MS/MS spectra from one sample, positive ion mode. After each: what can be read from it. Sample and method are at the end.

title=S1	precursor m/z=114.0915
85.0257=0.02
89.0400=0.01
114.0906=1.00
The ion is C6H12NO+. A better scan would help confirm this. Retention 1.5 min.

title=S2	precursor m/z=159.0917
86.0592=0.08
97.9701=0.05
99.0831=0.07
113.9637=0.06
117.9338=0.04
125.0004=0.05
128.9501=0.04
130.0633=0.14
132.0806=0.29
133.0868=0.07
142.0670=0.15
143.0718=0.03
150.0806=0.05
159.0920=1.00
C10H11N2+; most likely C10H10N2 as [M+H]+. No structure assigned. Retention 1.5 min.

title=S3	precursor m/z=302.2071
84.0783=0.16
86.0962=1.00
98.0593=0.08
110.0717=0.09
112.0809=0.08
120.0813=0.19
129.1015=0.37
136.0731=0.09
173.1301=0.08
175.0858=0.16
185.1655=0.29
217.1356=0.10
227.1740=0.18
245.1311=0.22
Best ion formula, uncertain: C14H28N3O4+. Retention 1.6 min.
Chance of each structure for C14H27N3O4 [M+H]+: Leu-Gly-Ile, CCC(C)C(NC(=O)CNC(=O)C(N)CC(C)C)C(=O)O (14%); Ile-Gly-Ile, CCC(C)C(N)C(=O)NCC(=O)NC(C(=O)O)C(C)CC (8%); Leu-Val-Ala, CC(C)CC(N)C(=O)NC(C(=O)NC(C)C(=O)O)C(C)C (7%); Leu-Ile-Gly, CCC(C)C(NC(=O)C(N)CC(C)C)C(=O)NCC(=O)O (4%); CC(C)CC(N)C(=O)NCC(=O)NC(CC(C)C)C(=O)O (4%); not listed (63%)
Peaks: 86.0962 = C5H12N+; 98.0593 = C5H8NO+; 110.0717 = C5H8N3+; 120.0813 = C8H10N+; 129.1015 = C6H13N2O+; 185.1655 = C10H21N2O+

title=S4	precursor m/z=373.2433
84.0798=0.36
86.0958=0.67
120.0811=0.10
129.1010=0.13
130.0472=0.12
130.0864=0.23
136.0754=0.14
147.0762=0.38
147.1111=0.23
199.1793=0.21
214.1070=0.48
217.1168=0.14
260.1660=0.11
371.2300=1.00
Best ion formula, uncertain: C17H33N4O5+. A better scan would help confirm this. Retention 1.6 min.

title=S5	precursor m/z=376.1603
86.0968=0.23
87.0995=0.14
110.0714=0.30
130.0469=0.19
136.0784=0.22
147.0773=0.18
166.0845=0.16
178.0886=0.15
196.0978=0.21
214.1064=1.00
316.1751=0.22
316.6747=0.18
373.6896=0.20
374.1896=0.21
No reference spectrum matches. No confident formula. Neutral losses: C6H10O5 to 214.1064, C6H12O6 to 196.0978. Low-mass fragments fit 86.0968 C5H12N+. Often a marker: 86.0968 (leucine or isoleucine immonium); isomers are possible. Retention 1.7 min.

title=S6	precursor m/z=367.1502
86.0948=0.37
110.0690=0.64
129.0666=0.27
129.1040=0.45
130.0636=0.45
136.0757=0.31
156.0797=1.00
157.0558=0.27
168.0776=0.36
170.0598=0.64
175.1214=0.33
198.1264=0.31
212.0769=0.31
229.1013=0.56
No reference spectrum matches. No confident formula. Retention 1.8 min.

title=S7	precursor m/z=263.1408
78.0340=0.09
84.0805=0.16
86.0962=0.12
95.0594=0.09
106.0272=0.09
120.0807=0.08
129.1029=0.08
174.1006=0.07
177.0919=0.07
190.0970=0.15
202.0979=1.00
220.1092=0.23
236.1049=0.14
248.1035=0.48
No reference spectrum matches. No confident formula. Low-mass fragments fit 129.1029 C6H13N2O+, 120.0807 C8H10N+, 86.0962 C5H12N+, 84.0805 C5H10N+, 78.0340 C5H4N+. Often a marker: 84.0805 (lysine or pipecolate immonium); isomers are possible. Retention 1.8 min.

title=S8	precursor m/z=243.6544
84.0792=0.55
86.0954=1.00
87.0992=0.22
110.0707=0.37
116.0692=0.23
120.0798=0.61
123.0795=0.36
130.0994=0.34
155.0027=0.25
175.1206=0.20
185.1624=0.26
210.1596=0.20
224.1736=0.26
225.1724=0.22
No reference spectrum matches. No confident formula. Retention 1.9 min.

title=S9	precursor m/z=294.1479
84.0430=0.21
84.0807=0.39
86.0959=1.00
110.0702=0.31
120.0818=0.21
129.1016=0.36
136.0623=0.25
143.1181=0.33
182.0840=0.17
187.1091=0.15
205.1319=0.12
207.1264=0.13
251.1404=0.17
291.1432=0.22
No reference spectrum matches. No confident formula. Low-mass fragments fit 120.0818 C8H10N+, 86.0959 C5H12N+, 84.0807 C5H10N+. Often a marker: 120.0818 (phenylalanine immonium), 86.0959 (leucine or isoleucine immonium), 84.0807 (lysine or pipecolate immonium); isomers are possible. Retention 1.9 min.

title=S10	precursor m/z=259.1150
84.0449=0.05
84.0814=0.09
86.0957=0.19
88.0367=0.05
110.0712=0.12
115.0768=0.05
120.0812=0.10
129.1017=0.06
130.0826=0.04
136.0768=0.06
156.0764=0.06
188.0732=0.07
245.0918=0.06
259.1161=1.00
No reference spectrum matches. Formula candidates: C8H15N6O4+ 0.14. Low-mass fragments fit 156.0764 C6H10N3O2+, 110.0712 C5H8N3+, 86.0957 C5H12N+. Often a marker: 110.0712 (histidine immonium), 86.0957 (leucine or isoleucine immonium); isomers are possible. Retention 1.9 min.

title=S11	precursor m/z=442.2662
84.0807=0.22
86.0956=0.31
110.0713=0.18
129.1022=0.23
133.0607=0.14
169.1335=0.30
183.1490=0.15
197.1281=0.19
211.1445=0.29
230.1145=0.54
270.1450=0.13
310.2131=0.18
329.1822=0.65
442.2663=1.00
C20H36N5O6+; most likely C20H35N5O6 as [M+H]+. No structure assigned. Retention 2.3 min.
Peaks: 84.0807 = C5H10N+; 86.0956 = C5H12N+; 110.0713 = C5H8N3+; 129.1022 = C6H13N2O+; 133.0607 = C4H9N2O3+; 169.1335 = C9H17N2O+; 183.1490 = C10H19N2O+; 197.1281 = C10H17N2O2+; 211.1445 = C11H19N2O2+; 230.1145 = C9H16N3O4+; 270.1450 = C12H20N3O4+; 310.2131 = C16H28N3O3+; 329.1822 = C14H25N4O5+; 442.2663 = C20H36N5O6+ (precursor)

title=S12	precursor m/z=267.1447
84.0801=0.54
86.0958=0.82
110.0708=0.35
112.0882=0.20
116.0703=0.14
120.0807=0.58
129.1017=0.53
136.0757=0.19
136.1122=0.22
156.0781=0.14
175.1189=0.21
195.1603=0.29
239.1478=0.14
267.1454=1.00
Best ion formula, uncertain: C12H19N4O3+. Retention 2.3 min.
Peaks: 84.0801 = C5H10N+; 86.0958 = C5H12N+; 110.0708 = C5H8N3+; 116.0703 = C5H10NO2+; 120.0807 = C8H10N+; 129.1017 = C6H13N2O+; 136.0757 = C8H10NO+; 136.1122 = C9H14N+; 175.1189 = C6H15N4O2+ (loss of C6H4O); 195.1603 = C10H19N4+ (loss of C2O3); 267.1454 = C12H19N4O3+ (precursor)

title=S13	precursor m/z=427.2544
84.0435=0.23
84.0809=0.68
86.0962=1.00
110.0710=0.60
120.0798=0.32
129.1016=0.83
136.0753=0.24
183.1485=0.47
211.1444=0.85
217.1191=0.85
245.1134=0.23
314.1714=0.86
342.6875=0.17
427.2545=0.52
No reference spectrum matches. No confident formula. Low-mass fragments fit 110.0710 C5H8N3+, 86.0962 C5H12N+, 84.0809 C5H10N+. Often a marker: 110.0710 (histidine immonium), 86.0962 (leucine or isoleucine immonium), 84.0809 (lysine or pipecolate immonium); isomers are possible. Retention 2.3 min.

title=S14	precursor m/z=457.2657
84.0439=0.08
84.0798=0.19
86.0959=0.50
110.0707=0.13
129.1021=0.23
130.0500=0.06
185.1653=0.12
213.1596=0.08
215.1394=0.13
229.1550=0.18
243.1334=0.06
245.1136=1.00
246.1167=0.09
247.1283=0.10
C21H37N4O7+; most likely C21H36N4O7 as [M+H]+. No structure assigned. Retention 2.4 min.
Peaks: 84.0439 = C4H6NO+; 86.0959 = C5H12N+; 110.0707 = C5H8N3+; 129.1021 = C6H13N2O+; 130.0500 = C5H8NO3+; 185.1653 = C10H21N2O+; 213.1596 = C11H21N2O2+; 215.1394 = C10H19N2O3+; 229.1550 = C11H21N2O3+; 243.1334 = C11H19N2O4+; 245.1136 = C10H17N2O5+; 247.1283 = C10H19N2O5+

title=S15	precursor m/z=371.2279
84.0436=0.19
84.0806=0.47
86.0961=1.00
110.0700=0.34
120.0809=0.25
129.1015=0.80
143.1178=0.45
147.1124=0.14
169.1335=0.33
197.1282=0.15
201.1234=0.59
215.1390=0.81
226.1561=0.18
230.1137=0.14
C17H31N4O5+; most likely C17H30N4O5 as [M+H]+. No structure assigned. Retention 2.4 min.
Peaks: 84.0806 = C5H10N+; 86.0961 = C5H12N+; 120.0809 = C8H10N+; 129.1015 = C6H13N2O+; 143.1178 = C7H15N2O+; 147.1124 = C6H15N2O2+; 169.1335 = C9H17N2O+; 197.1282 = C10H17N2O2+; 201.1234 = C9H17N2O3+; 215.1390 = C10H19N2O3+; 226.1561 = C11H20N3O2+; 230.1137 = C9H16N3O4+

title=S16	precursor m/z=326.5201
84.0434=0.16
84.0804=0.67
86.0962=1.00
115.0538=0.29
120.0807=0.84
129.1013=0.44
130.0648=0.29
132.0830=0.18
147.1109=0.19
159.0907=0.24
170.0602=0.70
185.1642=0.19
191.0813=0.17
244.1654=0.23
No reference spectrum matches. No confident formula. Low-mass fragments fit 120.0807 C8H10N+, 115.0538 C9H7+, 86.0962 C5H12N+, 84.0804 C5H10N+. Often a marker: 120.0807 (phenylalanine immonium), 86.0962 (leucine or isoleucine immonium), 84.0804 (lysine or pipecolate immonium); isomers are possible. Retention 2.5 min.

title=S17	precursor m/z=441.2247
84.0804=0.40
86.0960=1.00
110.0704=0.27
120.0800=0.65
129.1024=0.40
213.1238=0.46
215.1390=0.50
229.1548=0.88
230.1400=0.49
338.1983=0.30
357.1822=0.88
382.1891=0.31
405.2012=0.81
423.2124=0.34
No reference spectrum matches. Formula candidates: C21H33N2O8+ 0.73. Top candidate: [M+H]+ of C21H32N2O8. Under C21H33N2O8+: peaks explained: 423.2124 C21H31N2O7+, 405.2012 C21H29N2O6+, 382.1891 C19H28NO7+, 357.1822 C20H25N2O4+, 338.1983 C18H28NO5+, 230.1400 C11H20NO4+, 229.1548 C11H21N2O3+, 215.1390 C10H19N2O3+, 213.1238 C10H17N2O3+, 129.1024 C6H13N2O+, 120.0800 C8H10N+, 86.0960 C5H12N+, 84.0804 C5H10N+. Neutral losses: H2O to 423.2124. Retention 2.5 min.

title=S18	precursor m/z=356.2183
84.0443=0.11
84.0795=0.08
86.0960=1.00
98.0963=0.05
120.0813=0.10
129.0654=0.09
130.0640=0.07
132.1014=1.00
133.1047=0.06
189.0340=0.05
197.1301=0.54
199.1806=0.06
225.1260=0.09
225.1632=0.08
C17H30N3O5+; most likely C17H29N3O5 as [M+H]+. No structure assigned. Retention 2.8 min.
Peaks: 84.0443 = C4H6NO+; 86.0960 = C5H12N+; 98.0963 = C6H12N+; 120.0813 = C8H10N+; 129.0654 = C5H9N2O2+; 132.1014 = C6H14NO2+; 197.1301 = C10H17N2O2+; 199.1806 = C11H23N2O+

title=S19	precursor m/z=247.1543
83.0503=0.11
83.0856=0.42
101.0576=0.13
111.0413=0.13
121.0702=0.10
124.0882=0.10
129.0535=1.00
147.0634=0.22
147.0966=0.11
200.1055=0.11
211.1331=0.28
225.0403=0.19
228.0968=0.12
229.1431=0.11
C12H23O5+; most likely C12H22O5 as [M+H]+. No structure assigned. Retention 2.9 min.

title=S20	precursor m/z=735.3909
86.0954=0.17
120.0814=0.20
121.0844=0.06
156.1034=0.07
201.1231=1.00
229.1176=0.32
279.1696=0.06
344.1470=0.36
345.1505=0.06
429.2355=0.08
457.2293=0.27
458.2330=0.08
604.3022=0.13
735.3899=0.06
C35H55N6O11+; most likely C35H54N6O11 as [M+H]+. No structure assigned. Likely class: Polypeptides. A better scan would help confirm this. Retention 3.0 min.
Peaks: 120.0814 = C8H10N+; 201.1231 = C9H17N2O3+; 344.1470 = C14H22N3O7+; 457.2293 = C20H33N4O8+; 735.3899 = C35H55N6O11+ (precursor)

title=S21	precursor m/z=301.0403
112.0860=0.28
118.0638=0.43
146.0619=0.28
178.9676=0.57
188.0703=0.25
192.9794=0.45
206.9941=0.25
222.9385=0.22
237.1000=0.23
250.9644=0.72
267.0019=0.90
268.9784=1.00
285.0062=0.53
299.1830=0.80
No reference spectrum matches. No confident formula. Retention 3.1 min.

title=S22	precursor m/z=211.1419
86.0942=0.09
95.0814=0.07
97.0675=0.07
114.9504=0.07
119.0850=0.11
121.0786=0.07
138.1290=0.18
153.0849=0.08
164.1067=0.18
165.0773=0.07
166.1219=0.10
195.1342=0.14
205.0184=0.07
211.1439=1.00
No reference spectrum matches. No confident formula. Low-mass fragments fit 119.0850 C9H11+. Retention 3.1 min.

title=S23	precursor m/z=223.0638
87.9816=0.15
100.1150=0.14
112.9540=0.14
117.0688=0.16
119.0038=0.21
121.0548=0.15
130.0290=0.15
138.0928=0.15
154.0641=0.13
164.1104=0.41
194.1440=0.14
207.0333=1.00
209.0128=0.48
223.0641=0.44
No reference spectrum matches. No confident formula. Retention 3.1 min.

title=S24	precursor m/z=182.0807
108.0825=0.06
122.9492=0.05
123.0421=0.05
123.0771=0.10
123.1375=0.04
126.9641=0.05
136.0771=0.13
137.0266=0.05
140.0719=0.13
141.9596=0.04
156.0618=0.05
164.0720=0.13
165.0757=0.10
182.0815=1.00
The ion is C9H12NO3+. A better scan would help confirm this. Retention 3.2 min.

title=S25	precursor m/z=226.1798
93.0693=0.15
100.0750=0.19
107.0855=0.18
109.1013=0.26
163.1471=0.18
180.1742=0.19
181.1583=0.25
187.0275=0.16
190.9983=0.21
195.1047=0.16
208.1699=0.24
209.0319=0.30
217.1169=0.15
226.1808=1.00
Best ion formula, uncertain: C13H24NO2+. Retention 3.2 min.

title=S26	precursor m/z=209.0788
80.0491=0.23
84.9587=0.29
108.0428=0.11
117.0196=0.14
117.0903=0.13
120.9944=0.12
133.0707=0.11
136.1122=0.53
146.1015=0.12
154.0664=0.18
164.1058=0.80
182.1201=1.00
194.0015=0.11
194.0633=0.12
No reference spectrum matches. No confident formula. Low-mass fragments fit 80.0491 C5H6N+. Retention 3.2 min.

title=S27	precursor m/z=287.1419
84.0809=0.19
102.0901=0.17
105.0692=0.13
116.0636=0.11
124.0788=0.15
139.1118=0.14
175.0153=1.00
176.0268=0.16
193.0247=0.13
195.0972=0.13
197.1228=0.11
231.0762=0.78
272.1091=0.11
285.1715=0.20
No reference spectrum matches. No confident formula. Low-mass fragments fit 84.0809 C5H10N+. Often a marker: 84.0809 (lysine or pipecolate immonium); isomers are possible. Retention 3.3 min.

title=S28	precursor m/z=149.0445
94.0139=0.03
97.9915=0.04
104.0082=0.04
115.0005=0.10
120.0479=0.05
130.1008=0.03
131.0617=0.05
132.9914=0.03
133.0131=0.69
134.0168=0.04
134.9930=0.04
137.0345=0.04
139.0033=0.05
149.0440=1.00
Best ion formula, uncertain: C5H9O5+. A better scan would help confirm this. Retention 3.3 min.
Peaks: 133.0131 = C4H5O5+ (loss of CH4); 149.0440 = C5H9O5+ (precursor)

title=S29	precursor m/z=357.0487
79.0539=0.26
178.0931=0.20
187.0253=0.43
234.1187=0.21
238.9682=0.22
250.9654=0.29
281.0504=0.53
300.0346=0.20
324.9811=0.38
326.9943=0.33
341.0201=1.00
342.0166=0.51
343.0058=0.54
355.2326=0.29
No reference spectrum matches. No confident formula. Low-mass fragments fit 79.0539 C6H7+. Retention 3.4 min.

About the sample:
Sample origin: Eggerthella lenta
Mass spectrometer: maXis
Preparation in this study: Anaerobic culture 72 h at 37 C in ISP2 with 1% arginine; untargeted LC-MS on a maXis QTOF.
Run details: medium: ISP2 with 1% arginine; strain: CC75D52; setting: anaerobic, 37 C; time: 72 h; method: maXis
Dataset: UCSF E lenta cultures of 30 isolates
